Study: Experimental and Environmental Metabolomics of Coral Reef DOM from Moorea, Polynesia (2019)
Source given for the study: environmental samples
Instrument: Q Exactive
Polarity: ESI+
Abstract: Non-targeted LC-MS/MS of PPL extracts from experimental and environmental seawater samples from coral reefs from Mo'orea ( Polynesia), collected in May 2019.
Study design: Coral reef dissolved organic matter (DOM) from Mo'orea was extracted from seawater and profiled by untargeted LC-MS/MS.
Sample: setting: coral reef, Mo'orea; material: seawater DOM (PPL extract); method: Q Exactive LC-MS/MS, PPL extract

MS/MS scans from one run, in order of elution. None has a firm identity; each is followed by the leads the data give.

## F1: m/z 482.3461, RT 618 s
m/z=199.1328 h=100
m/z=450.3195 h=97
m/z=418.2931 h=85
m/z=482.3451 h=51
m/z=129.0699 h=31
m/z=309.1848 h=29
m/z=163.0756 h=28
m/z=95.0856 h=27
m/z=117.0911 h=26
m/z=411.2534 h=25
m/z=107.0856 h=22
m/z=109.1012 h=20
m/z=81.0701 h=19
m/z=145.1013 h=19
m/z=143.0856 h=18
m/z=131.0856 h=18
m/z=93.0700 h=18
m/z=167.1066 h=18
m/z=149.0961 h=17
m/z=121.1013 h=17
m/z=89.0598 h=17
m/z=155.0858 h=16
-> Neutral losses: CH4O to 450.3195. By mass alone: 155.0858 C12H11+, 149.0961 C10H13O+, 145.1013 C11H13+, 143.0856 C11H11+, 131.0856 C10H11+, 129.0699 C10H9+, 121.1013 C9H13+, 117.0911 C6H13O2+, 109.1012 C8H13+, 107.0856 C8H11+, 95.0856 C7H11+, 93.0700 C7H9+, 89.0598 C4H9O2+, 81.0701 C6H9+. Possible markers: 89.0598 (polyethylene glycol unit). No confident formula. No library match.

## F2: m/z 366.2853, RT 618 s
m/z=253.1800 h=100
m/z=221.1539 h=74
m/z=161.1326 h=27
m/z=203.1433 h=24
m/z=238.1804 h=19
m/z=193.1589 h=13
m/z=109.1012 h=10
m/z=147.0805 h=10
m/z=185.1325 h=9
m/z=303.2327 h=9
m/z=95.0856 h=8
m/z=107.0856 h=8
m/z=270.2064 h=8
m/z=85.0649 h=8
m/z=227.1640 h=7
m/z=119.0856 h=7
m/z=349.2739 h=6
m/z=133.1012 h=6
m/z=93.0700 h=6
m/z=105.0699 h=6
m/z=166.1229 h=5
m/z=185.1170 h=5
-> Best ion formula, uncertain: C18H40NO6+. This scan alone may not settle the call.
Annotated peaks: 85.0649 = C5H9O+ | 93.0700 = C7H9+ | 95.0856 = C7H11+ | 105.0699 = C8H9+ | 107.0856 = C8H11+ | 109.1012 = C8H13+ | 119.0856 = C9H11+ | 133.1012 = C10H13+ | 147.0805 = C10H11O+ | 161.1326 = C12H17+ | 166.1229 = C10H16NO+ | 185.1170 = C10H17O3+ | 185.1325 = C14H17+ | 193.1589 = C13H21O+ | 253.1800 = C15H25O3+ | 270.2064 = C15H28NO3+ loss of C3H12O3

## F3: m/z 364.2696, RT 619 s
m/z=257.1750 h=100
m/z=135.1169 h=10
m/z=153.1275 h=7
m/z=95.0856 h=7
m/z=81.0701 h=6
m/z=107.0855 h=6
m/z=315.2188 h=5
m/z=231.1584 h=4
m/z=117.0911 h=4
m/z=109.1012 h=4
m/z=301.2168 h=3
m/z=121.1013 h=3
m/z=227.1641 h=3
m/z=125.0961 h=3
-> Ion C18H38NO6+, likely [M+NH4]+ of C18H34O6; structure open. Some main peaks are unassigned, so the spectrum may be mixed.

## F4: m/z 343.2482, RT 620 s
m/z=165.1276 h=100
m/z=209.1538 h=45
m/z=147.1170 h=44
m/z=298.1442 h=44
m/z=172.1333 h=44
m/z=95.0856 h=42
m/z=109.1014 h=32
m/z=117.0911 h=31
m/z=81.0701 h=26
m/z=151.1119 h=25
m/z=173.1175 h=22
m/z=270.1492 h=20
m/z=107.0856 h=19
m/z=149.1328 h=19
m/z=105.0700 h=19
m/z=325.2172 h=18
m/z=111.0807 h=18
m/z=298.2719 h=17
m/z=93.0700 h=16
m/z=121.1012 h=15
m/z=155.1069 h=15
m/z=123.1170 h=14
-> Best ion formula, uncertain: C19H35O5+. This scan alone may not settle the call.
Annotated peaks: 81.0701 = C6H9+ | 93.0700 = C7H9+ | 95.0856 = C7H11+ | 105.0700 = C8H9+ | 107.0856 = C8H11+ | 109.1014 = C8H13+ | 111.0807 = C7H11O+ | 117.0911 = C6H13O2+ | 121.1012 = C9H13+ | 123.1170 = C9H15+ | 147.1170 = C11H15+ | 149.1328 = C11H17+ | 151.1119 = C10H15O+ | 155.1069 = C9H15O2+ | 165.1276 = C11H17O+ | 173.1175 = C9H17O3+ | 209.1538 = C13H21O2+

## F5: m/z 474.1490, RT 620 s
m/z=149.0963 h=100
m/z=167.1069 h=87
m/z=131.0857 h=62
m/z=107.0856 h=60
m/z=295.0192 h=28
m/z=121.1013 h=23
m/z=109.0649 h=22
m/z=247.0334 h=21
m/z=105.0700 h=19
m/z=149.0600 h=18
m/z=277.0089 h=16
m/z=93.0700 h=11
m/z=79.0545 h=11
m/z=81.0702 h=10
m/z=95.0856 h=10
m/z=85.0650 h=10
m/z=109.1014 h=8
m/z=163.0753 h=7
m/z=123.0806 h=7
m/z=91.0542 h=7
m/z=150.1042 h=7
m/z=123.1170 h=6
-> By mass alone: 167.1069 C10H15O2+, 149.0963 C10H13O+, 131.0857 C10H11+, 123.1170 C9H15+, 123.0806 C8H11O+, 121.1013 C9H13+, 109.1014 C8H13+, 109.0649 C7H9O+, 107.0856 C8H11+, 105.0700 C8H9+, 95.0856 C7H11+, 93.0700 C7H9+, 91.0542 C7H7+, 85.0650 C5H9O+, 81.0702 C6H9+, 79.0545 C6H7+. No confident formula. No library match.

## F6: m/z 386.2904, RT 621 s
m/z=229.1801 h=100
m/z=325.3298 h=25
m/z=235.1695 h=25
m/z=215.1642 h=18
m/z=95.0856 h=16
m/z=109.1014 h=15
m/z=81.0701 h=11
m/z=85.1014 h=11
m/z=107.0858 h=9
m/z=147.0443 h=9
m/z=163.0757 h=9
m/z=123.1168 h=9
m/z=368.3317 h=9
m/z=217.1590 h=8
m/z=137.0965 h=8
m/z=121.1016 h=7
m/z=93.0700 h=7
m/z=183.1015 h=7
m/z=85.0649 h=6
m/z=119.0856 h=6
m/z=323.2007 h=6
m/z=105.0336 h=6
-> Best ion formula, uncertain: C21H40NO5+.
Annotated peaks: 81.0701 = C6H9+ | 85.0649 = C5H9O+ | 85.1014 = C6H13+ | 93.0700 = C7H9+ | 95.0856 = C7H11+ | 105.0336 = C7H5O+ | 107.0858 = C8H11+ | 109.1014 = C8H13+ | 119.0856 = C9H11+ | 121.1016 = C9H13+ | 123.1168 = C9H15+ | 137.0965 = C9H13O+ | 147.0443 = C9H7O2+ | 163.0757 = C10H11O2+ | 183.1015 = C10H15O3+ | 215.1642 = C12H23O3+ | 229.1801 = C13H25O3+

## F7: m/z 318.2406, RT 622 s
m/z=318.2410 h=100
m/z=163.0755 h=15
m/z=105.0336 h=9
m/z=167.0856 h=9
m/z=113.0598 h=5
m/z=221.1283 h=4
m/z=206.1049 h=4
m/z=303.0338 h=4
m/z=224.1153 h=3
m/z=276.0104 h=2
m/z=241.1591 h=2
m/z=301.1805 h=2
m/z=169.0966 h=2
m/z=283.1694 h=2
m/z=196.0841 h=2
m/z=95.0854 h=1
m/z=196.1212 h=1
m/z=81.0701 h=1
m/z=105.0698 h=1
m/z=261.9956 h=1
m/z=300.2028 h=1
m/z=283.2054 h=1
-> Composition C18H33NNaO2+; not identified further. Another ion of the same compound would help confirm this.

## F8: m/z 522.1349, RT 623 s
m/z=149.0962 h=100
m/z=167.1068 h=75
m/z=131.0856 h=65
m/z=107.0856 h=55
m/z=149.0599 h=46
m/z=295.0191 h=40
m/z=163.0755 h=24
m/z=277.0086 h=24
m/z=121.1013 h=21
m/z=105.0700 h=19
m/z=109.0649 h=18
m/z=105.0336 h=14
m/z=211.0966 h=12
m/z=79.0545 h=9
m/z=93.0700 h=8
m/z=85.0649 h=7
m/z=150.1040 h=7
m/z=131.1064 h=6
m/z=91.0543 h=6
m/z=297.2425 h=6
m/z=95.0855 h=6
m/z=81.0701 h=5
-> By mass alone: 167.1068 C10H15O2+, 149.0962 C10H13O+, 131.1064 C7H15O2+, 131.0856 C10H11+, 121.1013 C9H13+, 109.0649 C7H9O+, 107.0856 C8H11+, 105.0700 C8H9+, 95.0855 C7H11+, 93.0700 C7H9+, 91.0543 C7H7+, 85.0649 C5H9O+, 81.0701 C6H9+, 79.0545 C6H7+. No confident formula. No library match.
